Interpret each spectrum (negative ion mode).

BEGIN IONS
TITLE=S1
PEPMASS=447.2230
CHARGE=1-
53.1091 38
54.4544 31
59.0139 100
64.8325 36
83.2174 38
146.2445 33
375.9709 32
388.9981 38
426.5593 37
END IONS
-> Best ion formula, uncertain: C21H35O10-. Some main peaks are unassigned, so the spectrum may be mixed. Retention time: 412 s. Energy setting: 30.

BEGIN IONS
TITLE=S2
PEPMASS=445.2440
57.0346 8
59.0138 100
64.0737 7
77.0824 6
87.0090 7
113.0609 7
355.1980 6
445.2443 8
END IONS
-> Best ion formula, uncertain: C22H37O9-. (p = 0.75) The spectrum may be mixed. Retention time: 412 s. Energy setting: 30.

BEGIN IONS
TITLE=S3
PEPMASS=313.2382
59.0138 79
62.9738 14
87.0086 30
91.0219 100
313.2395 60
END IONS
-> Best ion formula, uncertain: C18H33O4-. The spectrum may be mixed. Retention time: 412 s. Energy setting: 30.

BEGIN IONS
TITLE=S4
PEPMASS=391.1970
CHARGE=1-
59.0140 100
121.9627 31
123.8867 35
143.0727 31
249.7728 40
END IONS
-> Best ion formula, uncertain: C18H31O9-. This scan alone may not settle the call. The spectrum may be mixed. Retention time: 412 s. Energy setting: 30.

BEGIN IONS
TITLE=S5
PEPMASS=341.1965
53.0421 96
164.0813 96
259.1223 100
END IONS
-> Composition C18H29O6-; not identified further. This scan alone may not settle the call. The spectrum may be mixed. Retention time: 412 s. Energy setting: 30.

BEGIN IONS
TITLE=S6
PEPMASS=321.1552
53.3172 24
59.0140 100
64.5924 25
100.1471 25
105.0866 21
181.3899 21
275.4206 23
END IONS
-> Composition C14H25O8-; not identified further. This scan alone may not settle the call. Some main peaks are unassigned, so the spectrum may be mixed. Retention time: 412 s. Energy setting: 30.

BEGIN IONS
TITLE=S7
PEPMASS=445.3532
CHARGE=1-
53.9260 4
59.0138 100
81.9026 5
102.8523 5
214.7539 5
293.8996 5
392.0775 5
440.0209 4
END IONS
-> Best ion formula, uncertain: C25H49O6-. This scan alone may not settle the call. (p = 0.83) The spectrum may be mixed. Retention time: 413 s. Energy setting: 30.

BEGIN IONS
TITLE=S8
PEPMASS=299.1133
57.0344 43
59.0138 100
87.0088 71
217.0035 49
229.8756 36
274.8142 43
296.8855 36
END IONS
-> Best ion formula, uncertain: C14H19O7-. This scan alone may not settle the call. (p = 0.88) The spectrum may be mixed. Retention time: 413 s. Energy setting: 30.

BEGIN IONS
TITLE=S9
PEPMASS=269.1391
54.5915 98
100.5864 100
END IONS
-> Composition C14H21O5-; not identified further. This scan alone may not settle the call. The spectrum may be mixed. Retention time: 413 s. Energy setting: 30.

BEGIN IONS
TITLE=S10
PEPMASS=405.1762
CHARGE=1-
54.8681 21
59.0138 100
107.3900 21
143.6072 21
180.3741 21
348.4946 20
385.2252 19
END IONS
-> Best ion formula, uncertain: C18H29O10-. This scan alone may not settle the call. Some main peaks are unassigned, so the spectrum may be mixed. The spectrum may be mixed. Retention time: 413 s. Energy setting: 30.

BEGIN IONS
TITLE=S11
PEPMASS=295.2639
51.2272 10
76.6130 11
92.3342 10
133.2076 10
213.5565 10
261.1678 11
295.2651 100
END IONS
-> Best ion formula, uncertain: C19H35O2-. This scan alone may not settle the call. Retention time: 413 s. Energy setting: 30.

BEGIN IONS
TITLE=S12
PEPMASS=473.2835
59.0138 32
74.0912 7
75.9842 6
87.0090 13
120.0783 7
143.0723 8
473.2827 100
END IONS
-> No confident match or formula. The spectrum may be mixed. Retention time: 413 s. Energy setting: 30.

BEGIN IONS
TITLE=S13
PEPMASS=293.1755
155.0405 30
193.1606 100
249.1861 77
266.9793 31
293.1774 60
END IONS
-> Mass differences fit CO2 to 249.1861. Ion C17H25O4-, likely [M-H]- of C17H26O4; structure open. (p = 0.87). Retention time: 413 s. Energy setting: 30.

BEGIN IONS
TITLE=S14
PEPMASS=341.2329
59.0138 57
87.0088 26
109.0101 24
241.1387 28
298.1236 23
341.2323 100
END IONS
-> Best ion formula, uncertain: C19H33O5-. Possibly formed in the source. (p = 0.87) The spectrum may be mixed. Retention time: 413 s. Energy setting: 30.

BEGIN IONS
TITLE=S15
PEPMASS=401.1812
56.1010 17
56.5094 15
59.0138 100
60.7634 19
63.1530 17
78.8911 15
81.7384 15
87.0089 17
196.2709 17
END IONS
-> Composition C19H29O9-; not identified further. (p = 0.96) The spectrum may be mixed. Retention time: 413 s. Energy setting: 30.

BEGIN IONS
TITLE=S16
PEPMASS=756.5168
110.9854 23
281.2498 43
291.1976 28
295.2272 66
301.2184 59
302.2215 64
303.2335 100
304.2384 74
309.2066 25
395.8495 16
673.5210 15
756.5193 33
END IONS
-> Probably PE 36:3;O, C41H76NO9P, as [M-H]-. (p = 0.75) The spectrum may be mixed. Retention time: 413 s. Energy setting: 30.

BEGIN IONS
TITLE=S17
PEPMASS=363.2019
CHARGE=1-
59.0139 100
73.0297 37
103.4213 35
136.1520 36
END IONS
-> Composition C17H31O8-; not identified further. (p = 0.93). Retention time: 414 s. Energy setting: 30.

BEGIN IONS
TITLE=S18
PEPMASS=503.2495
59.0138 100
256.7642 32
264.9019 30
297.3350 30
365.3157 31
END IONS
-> Best ion formula, uncertain: C24H39O11-. Another ion of the same compound would help confirm this. The spectrum may be mixed. Retention time: 414 s. Energy setting: 30.

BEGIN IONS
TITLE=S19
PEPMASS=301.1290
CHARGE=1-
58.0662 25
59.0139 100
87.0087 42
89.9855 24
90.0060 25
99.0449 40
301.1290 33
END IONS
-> Best ion formula, uncertain: C14H21O7-. (p = 0.87) The spectrum may be mixed. Retention time: 414 s. Energy setting: 30.

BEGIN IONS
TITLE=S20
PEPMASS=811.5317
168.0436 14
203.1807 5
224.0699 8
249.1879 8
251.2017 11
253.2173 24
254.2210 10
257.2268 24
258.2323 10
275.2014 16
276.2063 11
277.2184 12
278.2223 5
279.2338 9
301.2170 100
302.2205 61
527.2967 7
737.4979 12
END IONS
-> Best ion formula, uncertain: C44H77NO10P-. Likely class: Glycerophospholipids. The selected precursor is its M+1 isotope peak. (p = 0.87) The spectrum may be mixed. Retention time: 414 s. Energy setting: 30.

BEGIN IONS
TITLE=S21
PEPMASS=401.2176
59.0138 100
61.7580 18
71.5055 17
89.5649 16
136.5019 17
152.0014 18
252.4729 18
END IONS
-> Composition C20H33O8-; not identified further. This scan alone may not settle the call. Some main peaks are unassigned, so the spectrum may be mixed. The spectrum may be mixed. Retention time: 415 s. Energy setting: 30.

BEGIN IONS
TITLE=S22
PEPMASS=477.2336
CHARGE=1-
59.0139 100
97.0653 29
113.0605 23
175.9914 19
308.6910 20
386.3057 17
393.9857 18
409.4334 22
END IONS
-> Composition C22H37O11-; not identified further. This scan alone may not settle the call. (p = 0.94) The spectrum may be mixed. Retention time: 415 s. Energy setting: 30.

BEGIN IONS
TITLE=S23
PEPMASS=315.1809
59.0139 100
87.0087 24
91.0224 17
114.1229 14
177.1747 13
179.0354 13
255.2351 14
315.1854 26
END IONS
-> Composition C16H27O6-; not identified further. This scan alone may not settle the call. (p = 0.97) The spectrum may be mixed. Retention time: 415 s. Energy setting: 30.

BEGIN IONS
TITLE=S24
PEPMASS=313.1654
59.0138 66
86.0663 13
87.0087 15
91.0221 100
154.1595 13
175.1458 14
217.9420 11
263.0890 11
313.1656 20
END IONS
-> Best ion formula, uncertain: C16H25O6-. This scan alone may not settle the call. Some main peaks are unassigned, so the spectrum may be mixed. The spectrum may be mixed. Retention time: 415 s. Energy setting: 30.

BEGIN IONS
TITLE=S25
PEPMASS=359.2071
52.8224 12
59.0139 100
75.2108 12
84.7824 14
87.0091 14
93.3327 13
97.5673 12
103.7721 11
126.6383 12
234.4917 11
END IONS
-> Composition C18H31O7-; not identified further. (p = 0.96) The spectrum may be mixed. Retention time: 415 s. Energy setting: 30.

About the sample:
Species: Caenorhabditis elegans
Mass spectrometer: Thermo Orbitrap ID-X Tribrid
Preparation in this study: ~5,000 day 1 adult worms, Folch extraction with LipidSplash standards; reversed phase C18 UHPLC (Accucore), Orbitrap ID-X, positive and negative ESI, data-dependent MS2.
Genotype: wild type
Time: day 1 adult
Medium: NGM plates with OP50, 51 mM NaCl
Method: negative mode lipidomics, C18
Material: whole worms (day 1 adults)
Study: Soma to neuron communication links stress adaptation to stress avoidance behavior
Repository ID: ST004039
